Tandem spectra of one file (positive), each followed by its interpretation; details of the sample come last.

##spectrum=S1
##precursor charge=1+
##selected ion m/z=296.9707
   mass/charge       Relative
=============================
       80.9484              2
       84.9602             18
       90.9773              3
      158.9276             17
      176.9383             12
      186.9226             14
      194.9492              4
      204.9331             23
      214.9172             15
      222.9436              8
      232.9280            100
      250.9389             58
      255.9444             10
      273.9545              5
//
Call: Reads as inorganic or metal-containing ion. Estimated probability 0.80. Eluted at 9.0 min.

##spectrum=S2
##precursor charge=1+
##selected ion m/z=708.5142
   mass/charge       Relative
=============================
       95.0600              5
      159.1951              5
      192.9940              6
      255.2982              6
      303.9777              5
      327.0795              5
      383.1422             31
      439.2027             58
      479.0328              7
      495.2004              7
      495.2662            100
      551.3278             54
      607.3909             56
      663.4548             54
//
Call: Losses from the precursor: C2H7N to 663.4548. By mass alone: 95.0600 C5H7N2+. Eluted at 8.8 min.

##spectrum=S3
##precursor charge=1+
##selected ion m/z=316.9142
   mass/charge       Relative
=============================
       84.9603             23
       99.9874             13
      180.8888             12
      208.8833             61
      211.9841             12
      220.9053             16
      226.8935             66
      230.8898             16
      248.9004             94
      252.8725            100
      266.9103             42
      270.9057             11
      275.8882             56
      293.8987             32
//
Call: Reads as inorganic or metal-containing ion. Estimated probability 0.80. Eluted at 9.4 min.

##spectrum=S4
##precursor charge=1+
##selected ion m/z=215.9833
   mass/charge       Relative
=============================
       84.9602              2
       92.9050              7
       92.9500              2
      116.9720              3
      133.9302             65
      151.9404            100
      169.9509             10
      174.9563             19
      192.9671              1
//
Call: Reads as inorganic or metal-containing ion. Estimated probability 0.80. Eluted at 9.0 min.

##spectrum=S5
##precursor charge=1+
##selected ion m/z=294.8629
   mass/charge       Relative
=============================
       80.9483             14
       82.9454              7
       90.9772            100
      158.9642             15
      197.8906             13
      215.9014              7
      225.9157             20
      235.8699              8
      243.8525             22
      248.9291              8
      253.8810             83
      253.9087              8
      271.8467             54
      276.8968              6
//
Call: Reads as inorganic or metal-containing ion. Estimated probability 0.80. Eluted at 9.2 min.

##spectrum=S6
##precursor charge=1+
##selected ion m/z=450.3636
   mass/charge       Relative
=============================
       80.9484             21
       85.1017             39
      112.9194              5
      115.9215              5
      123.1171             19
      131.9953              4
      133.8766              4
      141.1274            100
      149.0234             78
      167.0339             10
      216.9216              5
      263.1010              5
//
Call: By mass alone: 141.1274 C9H17O+, 123.1171 C9H15+, 85.1017 C6H13+. Eluted at 7.8 min.

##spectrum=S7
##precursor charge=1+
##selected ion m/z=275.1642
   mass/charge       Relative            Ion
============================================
       80.9484             24
       85.1016             14       C6H13+
       90.9769              5
      149.0234            100      C8H5O3+
      271.2683              4
//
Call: Ion C17H23O3+, likely [M+H]+ of C17H22O3; structure open. Class: Benzene and substituted derivatives. Estimated probability 0.70. Eluted at 8.7 min.

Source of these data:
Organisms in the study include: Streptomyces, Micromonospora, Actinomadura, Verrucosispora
Mass spectrometer: Q Exactive
Method: Q Exactive, C18, positive mode
Material: bacterial culture crude extract
Extract: ethyl acetate
Medium: medium A1
Strain: PTE-066
Time: 7 days
Project: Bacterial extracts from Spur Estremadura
